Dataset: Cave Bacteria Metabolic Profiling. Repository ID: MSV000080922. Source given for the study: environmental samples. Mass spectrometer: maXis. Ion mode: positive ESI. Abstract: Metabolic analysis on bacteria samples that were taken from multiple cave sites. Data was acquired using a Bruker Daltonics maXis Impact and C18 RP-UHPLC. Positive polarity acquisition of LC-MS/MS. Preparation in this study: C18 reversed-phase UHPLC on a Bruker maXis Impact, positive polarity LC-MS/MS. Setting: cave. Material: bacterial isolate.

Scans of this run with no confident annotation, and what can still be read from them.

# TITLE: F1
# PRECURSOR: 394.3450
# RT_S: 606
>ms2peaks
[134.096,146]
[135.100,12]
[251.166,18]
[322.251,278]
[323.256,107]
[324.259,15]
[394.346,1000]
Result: Tentatively DODPA, CC(C)(C)CC(C)(C)c1ccc(Nc2ccc(C(C)(C)CC(C)(C)C)cc2)cc1 (C28H43N, [M+H]+). Likely class: Benzene and substituted derivatives.
Ranked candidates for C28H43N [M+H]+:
  0.69 DODPA, CC(C)(C)CC(C)(C)c1ccc(Nc2ccc(C(C)(C)CC(C)(C)C)cc2)cc1
  0.12 CCCCCC(C)(C)c1ccc(Nc2ccc(C(C)(C)CCCCC)cc2)cc1
  0.04 CCC(C)(C)C(C)(C)c1ccc(Nc2ccc(C(C)(C)C(C)(C)CC)cc2)cc1
  0.15 other
Annotated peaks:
  m/z 134.096 C9H12N+
  m/z 322.251 C23H32N+ loss of C5H12
  m/z 394.346 precursor

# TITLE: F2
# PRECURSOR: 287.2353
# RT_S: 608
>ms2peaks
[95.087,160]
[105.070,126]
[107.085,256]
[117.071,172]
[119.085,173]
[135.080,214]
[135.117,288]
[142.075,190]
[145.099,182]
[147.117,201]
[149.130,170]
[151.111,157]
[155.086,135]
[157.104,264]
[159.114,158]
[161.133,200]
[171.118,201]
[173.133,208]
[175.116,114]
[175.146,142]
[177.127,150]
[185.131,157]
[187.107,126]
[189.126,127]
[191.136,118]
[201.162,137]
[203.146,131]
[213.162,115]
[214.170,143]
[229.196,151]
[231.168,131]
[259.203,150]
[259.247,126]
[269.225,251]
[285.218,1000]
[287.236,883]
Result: Ion formula C20H31O+; adduct and structure open.
Annotated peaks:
  m/z 95.087 C7H11+
  m/z 105.070 C8H9+
  m/z 107.085 C8H11+
  m/z 117.071 C9H9+
  m/z 119.085 C9H11+
  m/z 135.080 C9H11O+
  m/z 135.117 C10H15+
  m/z 147.117 C11H15+
  m/z 151.111 C10H15O+
  m/z 155.086 C12H11+
  m/z 161.133 C12H17+
  m/z 171.118 C13H15+
  m/z 173.133 C13H17+
  m/z 175.146 C13H19+
  m/z 177.127 C12H17O+
  m/z 185.131 C14H17+
  m/z 189.126 C13H17O+ loss of C7H14
  m/z 201.162 C15H21+ loss of C5H10O
  m/z 203.146 C14H19O+ loss of C6H12
  m/z 213.162 C16H21+ loss of C4H10O
  m/z 229.196 C17H25+ loss of C3H6O
  m/z 259.203 C18H27O+ loss of C2H4
  m/z 269.225 C20H29+ loss of H2O
  m/z 287.236 precursor

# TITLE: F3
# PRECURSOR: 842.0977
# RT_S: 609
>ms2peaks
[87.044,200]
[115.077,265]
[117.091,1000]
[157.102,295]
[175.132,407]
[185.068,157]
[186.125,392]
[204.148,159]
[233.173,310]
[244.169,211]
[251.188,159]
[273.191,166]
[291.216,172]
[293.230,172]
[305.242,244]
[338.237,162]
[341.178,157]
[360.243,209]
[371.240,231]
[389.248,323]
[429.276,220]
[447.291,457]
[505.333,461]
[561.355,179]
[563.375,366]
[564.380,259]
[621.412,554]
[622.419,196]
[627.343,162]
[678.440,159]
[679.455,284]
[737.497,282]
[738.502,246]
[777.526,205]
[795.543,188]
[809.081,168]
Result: Fragments with one fitting formula: 87.044 C4H7O2+.

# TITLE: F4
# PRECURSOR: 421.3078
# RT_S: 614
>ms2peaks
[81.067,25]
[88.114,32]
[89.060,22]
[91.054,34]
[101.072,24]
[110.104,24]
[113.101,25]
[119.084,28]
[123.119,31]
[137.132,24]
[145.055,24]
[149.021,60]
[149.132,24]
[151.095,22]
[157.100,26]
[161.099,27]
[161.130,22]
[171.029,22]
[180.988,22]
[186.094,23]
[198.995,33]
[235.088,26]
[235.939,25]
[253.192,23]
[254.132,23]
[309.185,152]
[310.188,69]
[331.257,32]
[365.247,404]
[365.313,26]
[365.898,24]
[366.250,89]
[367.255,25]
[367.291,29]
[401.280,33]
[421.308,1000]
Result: Losses from the precursor: C4H8 to 365.247. Fragments with one fitting formula: 101.072 C4H9N2O+, 89.060 C4H9O2+, 88.114 C5H14N+.

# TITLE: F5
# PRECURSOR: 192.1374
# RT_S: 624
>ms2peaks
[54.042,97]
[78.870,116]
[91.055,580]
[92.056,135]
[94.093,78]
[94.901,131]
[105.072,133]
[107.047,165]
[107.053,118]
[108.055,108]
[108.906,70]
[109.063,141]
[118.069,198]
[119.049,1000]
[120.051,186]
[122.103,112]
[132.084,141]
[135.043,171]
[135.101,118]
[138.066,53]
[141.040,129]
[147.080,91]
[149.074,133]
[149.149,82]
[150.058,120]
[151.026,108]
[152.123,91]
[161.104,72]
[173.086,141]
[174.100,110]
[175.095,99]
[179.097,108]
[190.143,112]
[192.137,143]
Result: Ion formula C12H18NO+; adduct and structure open. Much of the strong signal is not assigned to this ion.

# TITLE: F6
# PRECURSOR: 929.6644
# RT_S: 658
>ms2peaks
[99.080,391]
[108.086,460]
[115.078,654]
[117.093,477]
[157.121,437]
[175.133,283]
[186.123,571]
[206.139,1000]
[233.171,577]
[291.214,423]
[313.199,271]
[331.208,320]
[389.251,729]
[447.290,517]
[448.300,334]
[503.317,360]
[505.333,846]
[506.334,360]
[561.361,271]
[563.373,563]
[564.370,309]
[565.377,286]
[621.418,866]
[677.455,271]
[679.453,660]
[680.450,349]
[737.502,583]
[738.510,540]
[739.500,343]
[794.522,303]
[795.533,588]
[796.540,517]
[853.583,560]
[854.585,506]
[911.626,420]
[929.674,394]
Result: Fragments with one fitting formula: 117.093 C6H13O2+.

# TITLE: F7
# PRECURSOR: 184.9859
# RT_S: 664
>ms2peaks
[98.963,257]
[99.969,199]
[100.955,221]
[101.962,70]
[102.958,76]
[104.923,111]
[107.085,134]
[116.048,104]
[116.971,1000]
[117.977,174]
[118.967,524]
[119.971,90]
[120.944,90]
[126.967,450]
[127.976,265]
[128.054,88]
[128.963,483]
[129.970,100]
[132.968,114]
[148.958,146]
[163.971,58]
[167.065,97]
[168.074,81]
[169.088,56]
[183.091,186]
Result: Reads as inorganic or metal-containing ion.

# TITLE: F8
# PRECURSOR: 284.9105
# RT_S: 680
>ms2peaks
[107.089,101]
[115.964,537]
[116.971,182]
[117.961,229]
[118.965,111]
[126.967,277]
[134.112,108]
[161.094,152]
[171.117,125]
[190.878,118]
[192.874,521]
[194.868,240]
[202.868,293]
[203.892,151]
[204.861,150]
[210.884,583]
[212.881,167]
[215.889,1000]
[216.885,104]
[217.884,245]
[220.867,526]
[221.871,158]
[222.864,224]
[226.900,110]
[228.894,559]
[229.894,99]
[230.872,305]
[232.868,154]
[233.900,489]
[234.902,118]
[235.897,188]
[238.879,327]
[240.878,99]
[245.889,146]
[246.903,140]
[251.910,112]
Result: Reads as inorganic or metal-containing ion.

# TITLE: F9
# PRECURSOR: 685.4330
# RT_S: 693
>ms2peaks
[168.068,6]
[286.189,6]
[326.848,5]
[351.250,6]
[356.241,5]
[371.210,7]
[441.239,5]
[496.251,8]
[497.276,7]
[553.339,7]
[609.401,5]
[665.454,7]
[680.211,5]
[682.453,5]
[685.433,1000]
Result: Tentative composition C42H63NaO4P+. Another ion of the same compound would help confirm this.

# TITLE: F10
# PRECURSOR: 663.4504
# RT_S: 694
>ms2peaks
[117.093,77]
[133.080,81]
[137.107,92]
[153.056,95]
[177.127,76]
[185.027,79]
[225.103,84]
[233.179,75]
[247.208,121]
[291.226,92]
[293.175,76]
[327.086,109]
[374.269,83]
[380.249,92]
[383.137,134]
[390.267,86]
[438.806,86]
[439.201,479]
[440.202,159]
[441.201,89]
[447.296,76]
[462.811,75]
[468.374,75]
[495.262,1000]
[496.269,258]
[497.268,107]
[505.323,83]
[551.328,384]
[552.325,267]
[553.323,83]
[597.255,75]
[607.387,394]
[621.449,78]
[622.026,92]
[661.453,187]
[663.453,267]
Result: Ion C42H64O4P+, likely [M+H]+ of C42H63O4P; structure open. Likely class: Organic phosphoric acids and derivatives.
Ranked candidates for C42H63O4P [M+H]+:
  0.42 Tris(2,4-di-tert-butylphenyl)phosphate, CC(C)(C)c1ccc(OP(=O)(Oc2ccc(C(C)(C)C)cc2C(C)(C)C)Oc2ccc(C(C)(C)C)cc2C(C)(C)C)c(C(C)(C)C)c1
  0.05 tris(2,6-ditert-butylphenyl) phosphate, CC(C)(C)c1cccc(C(C)(C)C)c1OP(=O)(Oc1c(C(C)(C)C)cccc1C(C)(C)C)Oc1c(C(C)(C)C)cccc1C(C)(C)C
  0.03 tris(2,5-ditert-butylphenyl) phosphate, CC(C)(C)c1ccc(C(C)(C)C)c(OP(=O)(Oc2cc(C(C)(C)C)ccc2C(C)(C)C)Oc2cc(C(C)(C)C)ccc2C(C)(C)C)c1
  0.50 other
Annotated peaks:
  m/z 177.127 C12H17O+
  m/z 247.208 C17H27O+
  m/z 383.137 C22H24O4P+
  m/z 439.201 C26H32O4P+
  m/z 495.262 C30H40O4P+
  m/z 551.328 C34H48O4P+
  m/z 607.387 C38H56O4P+ loss of C4H8
  m/z 621.449 C40H62O3P+ loss of C2H2O
  m/z 663.453 precursor

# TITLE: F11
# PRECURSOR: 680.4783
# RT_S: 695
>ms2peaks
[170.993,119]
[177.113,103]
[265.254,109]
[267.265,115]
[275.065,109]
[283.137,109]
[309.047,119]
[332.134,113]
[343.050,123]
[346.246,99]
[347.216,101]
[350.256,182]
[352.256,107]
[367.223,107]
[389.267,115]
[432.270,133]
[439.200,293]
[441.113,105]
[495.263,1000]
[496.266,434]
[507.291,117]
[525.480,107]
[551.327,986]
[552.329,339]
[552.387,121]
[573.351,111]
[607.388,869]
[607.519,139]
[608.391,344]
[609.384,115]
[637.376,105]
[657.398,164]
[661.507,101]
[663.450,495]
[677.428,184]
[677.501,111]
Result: Tentative composition C42H67NO4P+.
Annotated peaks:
  m/z 265.254 C18H33O+
  m/z 432.270 C25H39NO3P+
  m/z 439.200 C26H32O4P+
  m/z 495.263 C30H40O4P+
  m/z 551.327 C34H48O4P+
  m/z 607.388 C38H56O4P+ loss of C4H11N
  m/z 663.450 C42H64O4P+ loss of NH3

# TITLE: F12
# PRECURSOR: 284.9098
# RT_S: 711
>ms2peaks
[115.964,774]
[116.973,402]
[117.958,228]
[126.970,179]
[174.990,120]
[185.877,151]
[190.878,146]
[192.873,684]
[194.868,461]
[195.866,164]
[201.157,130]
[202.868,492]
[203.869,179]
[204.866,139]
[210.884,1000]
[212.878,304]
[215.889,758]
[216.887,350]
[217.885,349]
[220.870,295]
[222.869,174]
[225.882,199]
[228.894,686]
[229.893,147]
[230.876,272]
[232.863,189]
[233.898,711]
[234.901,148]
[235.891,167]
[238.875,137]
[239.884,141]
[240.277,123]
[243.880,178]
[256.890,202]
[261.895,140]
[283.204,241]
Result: Reads as inorganic or metal-containing ion.

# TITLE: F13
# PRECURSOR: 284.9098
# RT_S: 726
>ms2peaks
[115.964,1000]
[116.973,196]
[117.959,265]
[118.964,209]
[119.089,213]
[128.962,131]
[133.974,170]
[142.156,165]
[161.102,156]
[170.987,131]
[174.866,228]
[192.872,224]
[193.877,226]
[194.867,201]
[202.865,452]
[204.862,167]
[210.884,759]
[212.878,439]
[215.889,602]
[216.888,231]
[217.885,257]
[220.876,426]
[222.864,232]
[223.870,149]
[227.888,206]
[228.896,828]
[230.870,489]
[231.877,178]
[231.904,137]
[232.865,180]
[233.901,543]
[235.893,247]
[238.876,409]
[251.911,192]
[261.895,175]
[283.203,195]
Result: Reads as inorganic or metal-containing ion.
